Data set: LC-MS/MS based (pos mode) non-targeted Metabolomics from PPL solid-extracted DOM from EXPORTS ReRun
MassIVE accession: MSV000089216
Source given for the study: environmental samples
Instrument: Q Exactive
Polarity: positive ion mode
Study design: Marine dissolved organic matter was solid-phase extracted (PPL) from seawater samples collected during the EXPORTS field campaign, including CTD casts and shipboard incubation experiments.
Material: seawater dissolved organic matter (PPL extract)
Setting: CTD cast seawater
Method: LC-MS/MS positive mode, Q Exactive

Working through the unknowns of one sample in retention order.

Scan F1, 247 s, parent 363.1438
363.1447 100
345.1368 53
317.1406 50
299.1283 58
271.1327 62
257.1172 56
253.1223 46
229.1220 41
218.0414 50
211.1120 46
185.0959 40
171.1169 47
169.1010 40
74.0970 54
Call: Likely formula C19H22O7 ([M+H]+, ion C19H23O7+).
Peak assignments: 169.1010 C13H13+; 171.1169 C13H15+; 185.0959 C13H13O+; 211.1120 C15H15O+; 229.1220 C15H17O2+; 253.1223 C17H17O2+; 257.1172 C16H17O3+; 271.1327 C17H19O3+ (C2H4O4 lost); 299.1283 C18H19O4+ (CH2O2 + H2O lost); 363.1447 precursor
Structure candidates for C19H22O7 [M+H]+, most likely first: 28% Nagilactone C, CC(C)c1oc(=O)cc2c1C(O)C1OC(=O)C3(C)C(O)C4OC4C2(C)C13; 72% other

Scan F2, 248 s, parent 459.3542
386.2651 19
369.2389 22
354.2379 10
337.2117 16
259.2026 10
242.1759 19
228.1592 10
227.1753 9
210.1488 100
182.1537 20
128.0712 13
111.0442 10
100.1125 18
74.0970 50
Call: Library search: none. No confident formula. Low-mass fragments fit 128.0712 C6H10NO2+, 111.0442 C6H7O2+, 100.1125 C6H14N+, 74.0970 C4H12N+.

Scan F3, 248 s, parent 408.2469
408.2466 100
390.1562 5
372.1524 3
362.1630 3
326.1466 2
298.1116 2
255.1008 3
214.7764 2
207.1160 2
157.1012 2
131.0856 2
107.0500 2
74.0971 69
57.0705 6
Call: Likely formula C19H35N3O5 ([M+Na]+, ion C19H35N3NaO5+). Likely class: Fatty Acyls. This ion alone may not settle the call.
Peak assignments: 57.0705 C4H9+; 74.0971 C4H12N+; 408.2466 precursor

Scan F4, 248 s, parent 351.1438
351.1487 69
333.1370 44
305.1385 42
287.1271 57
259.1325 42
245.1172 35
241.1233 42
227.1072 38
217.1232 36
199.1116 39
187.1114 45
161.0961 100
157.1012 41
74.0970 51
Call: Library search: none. No confident formula. Precursor loses CH2O2 to 305.1385. Low-mass fragments fit 157.1012 C12H13+, 74.0970 C4H12N+.

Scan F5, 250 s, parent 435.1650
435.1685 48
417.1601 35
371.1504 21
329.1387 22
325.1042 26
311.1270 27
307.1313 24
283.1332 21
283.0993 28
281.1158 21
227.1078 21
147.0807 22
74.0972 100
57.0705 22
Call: Ion formula probably C22H27O9+.

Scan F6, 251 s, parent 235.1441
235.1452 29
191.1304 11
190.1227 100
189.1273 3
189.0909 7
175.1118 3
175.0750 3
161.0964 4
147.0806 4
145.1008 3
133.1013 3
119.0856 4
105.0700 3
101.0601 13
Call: Likely formula C13H18N2O2 ([M+H]+, ion C13H19N2O2+).
Peak assignments: 101.0601 C5H9O2+; 119.0856 C9H11+; 147.0806 C10H11O+ (C3H8N2O lost); 161.0964 C11H13O+ (C2H6N2O lost); 189.0909 C12H13O2+ (CH6N2 lost); 190.1227 C12H16NO+ (CH3NO lost); 191.1304 C12H17NO+•; 235.1452 precursor

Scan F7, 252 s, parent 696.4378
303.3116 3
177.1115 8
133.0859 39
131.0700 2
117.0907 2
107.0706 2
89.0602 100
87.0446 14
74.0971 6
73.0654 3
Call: Likely HO-PEG15-OH, OCCOCCOCCOCCOCCOCCOCCOCCOCCOCCOCCOCCOCCOCCOCCO (C30H62O16, [M+NH4]+).
Peak assignments: 87.0446 C4H7O2+; 89.0602 C4H9O2+ (*CCOCCO); 133.0859 C6H13O3+ (*CCOCCOCCO)
Structure candidates for C30H62O16 [M+NH4]+, most likely first: 89% HO-PEG15-OH, OCCOCCOCCOCCOCCOCCOCCOCCOCCOCCOCCOCCOCCOCCOCCO; 11% other

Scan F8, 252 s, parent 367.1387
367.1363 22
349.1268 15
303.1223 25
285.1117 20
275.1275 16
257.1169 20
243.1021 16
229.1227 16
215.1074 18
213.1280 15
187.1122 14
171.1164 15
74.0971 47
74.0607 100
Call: Likely formula C18H22O8 ([M+H]+, ion C18H23O8+).

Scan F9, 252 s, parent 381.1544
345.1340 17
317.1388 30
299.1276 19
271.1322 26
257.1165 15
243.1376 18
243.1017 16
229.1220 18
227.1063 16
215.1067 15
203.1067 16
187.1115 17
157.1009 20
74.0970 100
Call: Likely formula C19H24O8 ([M+H]+, ion C19H25O8+).
Peak assignments: 157.1009 C12H13+; 187.1115 C13H15O+; 203.1067 C13H15O2+; 215.1067 C14H15O2+; 243.1017 C15H15O3+; 317.1388 C18H21O5+ (CH2O2 + H2O lost); 345.1340 C19H21O6+ (2 H2O lost)

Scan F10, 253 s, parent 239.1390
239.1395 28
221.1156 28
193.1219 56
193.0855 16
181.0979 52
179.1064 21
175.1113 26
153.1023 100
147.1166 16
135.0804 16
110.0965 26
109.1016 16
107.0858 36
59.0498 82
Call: Ion formula probably C12H19N2O3+. This ion alone may not settle the call.
Peak assignments: 59.0498 C3H7O+; 107.0858 C8H11+; 109.1016 C8H13+; 110.0965 C7H12N+; 135.0804 C9H11O+; 147.1166 C11H15+ (CH4N2O3 lost); 153.1023 C8H13N2O+ (C4H6O2 lost); 179.1064 C11H15O2+ (CH4N2O lost); 181.0979 C9H13N2O2+ (C3H6O lost); 193.0855 C11H13O3+ (CH6N2 lost); 239.1395 precursor

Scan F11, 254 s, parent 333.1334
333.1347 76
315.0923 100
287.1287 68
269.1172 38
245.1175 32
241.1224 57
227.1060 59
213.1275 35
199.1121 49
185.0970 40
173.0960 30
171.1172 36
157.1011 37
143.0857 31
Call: Likely formula C18H20O6 ([M+H]+, ion C18H21O6+).
Peak assignments: 143.0857 C11H11+; 157.1011 C12H13+; 171.1172 C13H15+; 173.0960 C12H13O+; 185.0970 C13H13O+; 199.1121 C14H15O+; 213.1275 C15H17O+; 241.1224 C16H17O2+ (C2H4O4 lost); 245.1175 C15H17O3+ (C3H4O3 lost); 269.1172 C17H17O3+ (CH2O2 + H2O lost); 287.1287 C17H19O4+ (CH2O2 lost); 333.1347 precursor

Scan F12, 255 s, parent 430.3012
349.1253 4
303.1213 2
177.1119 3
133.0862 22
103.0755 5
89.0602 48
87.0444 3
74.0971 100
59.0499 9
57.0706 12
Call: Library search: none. No confident formula. Low-mass fragments fit 133.0862 C6H13O3+, 103.0755 C5H11O2+, 89.0602 C4H9O2+, 74.0971 C4H12N+.

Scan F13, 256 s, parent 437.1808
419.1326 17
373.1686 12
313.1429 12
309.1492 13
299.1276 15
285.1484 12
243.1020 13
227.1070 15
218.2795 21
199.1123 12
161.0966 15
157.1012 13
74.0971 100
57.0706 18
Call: Ion formula probably C22H29O9+.

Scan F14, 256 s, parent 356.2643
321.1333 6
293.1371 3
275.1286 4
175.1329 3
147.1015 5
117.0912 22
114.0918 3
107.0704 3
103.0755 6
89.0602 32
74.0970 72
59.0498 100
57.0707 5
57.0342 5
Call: Ion formula probably C16H38NO7+.
Peak assignments: 57.0342 C3H5O+; 57.0707 C4H9+; 59.0498 C3H7O+; 89.0602 C4H9O2+; 103.0755 C5H11O2+; 117.0912 C6H13O2+; 147.1015 C7H15O3+

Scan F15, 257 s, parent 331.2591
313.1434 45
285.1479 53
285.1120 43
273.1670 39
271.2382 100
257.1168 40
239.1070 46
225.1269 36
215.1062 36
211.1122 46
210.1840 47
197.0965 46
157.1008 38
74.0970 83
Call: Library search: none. No confident formula. Precursor loses C2H4O2 to 271.2382. Low-mass fragments fit 74.0970 C4H12N+.

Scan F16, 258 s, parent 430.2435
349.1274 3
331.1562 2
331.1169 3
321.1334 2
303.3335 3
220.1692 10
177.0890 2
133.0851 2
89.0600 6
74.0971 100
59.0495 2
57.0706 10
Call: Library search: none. No confident formula. Low-mass fragments fit 89.0600 C4H9O2+, 74.0971 C4H12N+.

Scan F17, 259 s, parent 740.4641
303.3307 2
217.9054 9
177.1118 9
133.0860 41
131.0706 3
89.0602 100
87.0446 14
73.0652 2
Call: Likely HO-PEG16-OH, OCCOCCOCCOCCOCCOCCOCCOCCOCCOCCOCCOCCOCCOCCOCCOCCO (C32H66O17, [M+NH4]+).
Peak assignments: 87.0446 C4H7O2+; 89.0602 C4H9O2+ (*CCOCCO); 133.0860 C6H13O3+ (*CCOCCOCCO); 177.1118 C8H17O4+ (*CCOCCOCCOCCO)
Structure candidates for C32H66O17 [M+NH4]+, most likely first: 84% HO-PEG16-OH, OCCOCCOCCOCCOCCOCCOCCOCCOCCOCCOCCOCCOCCOCCOCCOCCO; 16% other

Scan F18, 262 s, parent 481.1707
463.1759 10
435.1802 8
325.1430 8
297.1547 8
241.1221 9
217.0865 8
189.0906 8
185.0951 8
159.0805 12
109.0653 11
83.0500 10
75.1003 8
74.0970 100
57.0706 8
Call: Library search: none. No confident formula. Low-mass fragments fit 159.0805 C11H11O+, 109.0653 C7H9O+, 74.0970 C4H12N+.

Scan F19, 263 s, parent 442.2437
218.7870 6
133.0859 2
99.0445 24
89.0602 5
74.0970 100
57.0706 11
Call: Ion formula probably C22H36NO8+.
Peak assignments: 57.0706 C4H9+; 74.0970 C4H12N+; 89.0602 C4H9O2+; 99.0445 C5H7O2+

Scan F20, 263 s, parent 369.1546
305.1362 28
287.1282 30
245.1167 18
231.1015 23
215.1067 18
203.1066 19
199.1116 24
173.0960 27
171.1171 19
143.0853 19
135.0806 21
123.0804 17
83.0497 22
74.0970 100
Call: Likely formula C18H24O8 ([M+H]+, ion C18H25O8+).
Peak assignments: 83.0497 C5H7O+; 123.0804 C8H11O+; 135.0806 C9H11O+; 143.0853 C11H11+; 171.1171 C13H15+; 173.0960 C12H13O+; 199.1116 C14H15O+; 203.1066 C13H15O2+; 215.1067 C14H15O2+; 231.1015 C14H15O3+; 287.1282 C17H19O4+ (CH6O4 lost)

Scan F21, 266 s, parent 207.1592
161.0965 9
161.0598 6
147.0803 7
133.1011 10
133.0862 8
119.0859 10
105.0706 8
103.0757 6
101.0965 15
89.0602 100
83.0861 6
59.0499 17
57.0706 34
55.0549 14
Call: Likely Triethylene glycol monobutyl ether, CCCCOCCOCCOCCO or a close isomer (C10H22O4, [M+H]+). Likely class: Organooxygen compounds.
Peak assignments: 55.0549 C4H7+; 57.0706 C4H9+; 59.0499 C3H7O+; 83.0861 C6H11+; 89.0602 C4H9O2+; 101.0965 C6H13O+; 103.0757 C5H11O2+; 105.0706 C8H9+; 119.0859 C9H11+ (CH12O4 lost); 133.0862 C6H13O3+ (C4H10O lost)
Structure candidates for C10H22O4 [M+H]+, most likely first: 36% Triethylene glycol monobutyl ether, CCCCOCCOCCOCCO; 64% other

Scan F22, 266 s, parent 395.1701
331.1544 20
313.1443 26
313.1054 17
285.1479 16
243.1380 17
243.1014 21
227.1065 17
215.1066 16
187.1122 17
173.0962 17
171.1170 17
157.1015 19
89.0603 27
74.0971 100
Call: Likely formula C20H26O8 ([M+H]+, ion C20H27O8+).
Peak assignments: 89.0603 C4H9O2+; 157.1015 C12H13+; 171.1170 C13H15+; 173.0962 C12H13O+; 187.1122 C13H15O+; 215.1066 C14H15O2+; 227.1065 C15H15O2+; 243.1014 C15H15O3+; 243.1380 C16H19O2+; 313.1443 C19H21O4+ (CH6O4 lost); 331.1544 C19H23O5+ (CH2O2 + H2O lost)

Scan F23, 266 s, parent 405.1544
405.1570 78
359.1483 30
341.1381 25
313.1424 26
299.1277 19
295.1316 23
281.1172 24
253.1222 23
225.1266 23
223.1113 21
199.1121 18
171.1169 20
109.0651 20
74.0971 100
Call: Composition C21H25O8+; not identified further.
Peak assignments: 109.0651 C7H9O+; 171.1169 C13H15+; 199.1121 C14H15O+; 253.1222 C17H17O2+; 281.1172 C18H17O3+; 299.1277 C18H19O4+; 405.1570 precursor

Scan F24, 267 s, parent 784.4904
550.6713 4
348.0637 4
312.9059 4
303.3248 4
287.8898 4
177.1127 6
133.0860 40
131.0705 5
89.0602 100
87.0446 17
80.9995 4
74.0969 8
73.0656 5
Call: Likely HO-PEG17-OH, OCCOCCOCCOCCOCCOCCOCCOCCOCCOCCOCCOCCOCCOCCOCCOCCOCCO (C34H70O18, [M+NH4]+).
Peak assignments: 73.0656 C4H9O+; 87.0446 C4H7O2+; 89.0602 C4H9O2+ (*CCOCCO); 131.0705 C6H11O3+; 133.0860 C6H13O3+ (*CCOCCOCCO); 177.1127 C8H17O4+ (*CCOCCOCCOCCO)
Structure candidates for C34H70O18 [M+NH4]+, most likely first: 86% HO-PEG17-OH, OCCOCCOCCOCCOCCOCCOCCOCCOCCOCCOCCOCCOCCOCCOCCOCCOCCO; 14% other

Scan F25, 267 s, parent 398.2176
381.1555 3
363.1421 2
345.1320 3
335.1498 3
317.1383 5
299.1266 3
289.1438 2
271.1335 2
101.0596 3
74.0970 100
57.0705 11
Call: Ion formula probably C20H32NO7+.
Peak assignments: 57.0705 C4H9+; 74.0970 C4H12N+

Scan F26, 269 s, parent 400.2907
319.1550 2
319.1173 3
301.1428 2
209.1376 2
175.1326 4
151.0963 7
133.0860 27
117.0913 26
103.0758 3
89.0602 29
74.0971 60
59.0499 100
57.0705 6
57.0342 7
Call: Ion formula probably C18H42NO8+.
Peak assignments: 57.0342 C3H5O+; 57.0705 C4H9+; 59.0499 C3H7O+; 89.0602 C4H9O2+; 117.0913 C6H13O2+; 133.0860 C6H13O3+; 151.0963 C6H15O4+; 175.1326 C9H19O3+

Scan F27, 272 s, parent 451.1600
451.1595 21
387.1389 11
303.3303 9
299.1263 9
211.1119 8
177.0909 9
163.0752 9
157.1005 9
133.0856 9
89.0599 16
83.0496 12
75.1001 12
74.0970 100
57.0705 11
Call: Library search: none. No confident formula. Low-mass fragments fit 89.0599 C4H9O2+, 83.0496 C5H7O+, 74.0970 C4H12N+, 57.0705 C4H9+.

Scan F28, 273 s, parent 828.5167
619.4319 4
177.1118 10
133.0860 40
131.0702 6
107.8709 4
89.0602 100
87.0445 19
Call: Tentatively OCCOCCOCCOCCOCCOCCOCCOCCOCCOCCOCCOCCOCCOCCOCCOCCOCCOCCO (C36H74O19, [M+NH4]+).
Peak assignments: 87.0445 C4H7O2+; 89.0602 C4H9O2+; 131.0702 C6H11O3+; 133.0860 C6H13O3+; 177.1118 C8H17O4+
Structure candidates for C36H74O19 [M+NH4]+, most likely first: 70% OCCOCCOCCOCCOCCOCCOCCOCCOCCOCCOCCOCCOCCOCCOCCOCCOCCOCCO; 30% other

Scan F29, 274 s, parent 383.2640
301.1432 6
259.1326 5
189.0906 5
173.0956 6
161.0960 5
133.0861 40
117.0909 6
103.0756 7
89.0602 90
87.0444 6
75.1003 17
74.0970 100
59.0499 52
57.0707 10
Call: Likely formula C18H38O8 ([M+H]+, ion C18H39O8+).
Peak assignments: 57.0707 C4H9+; 59.0499 C3H7O+; 87.0444 C4H7O2+; 89.0602 C4H9O2+; 103.0756 C5H11O2+; 117.0909 C6H13O2+; 133.0861 C6H13O3+; 161.0960 C11H13O+; 189.0906 C12H13O2+
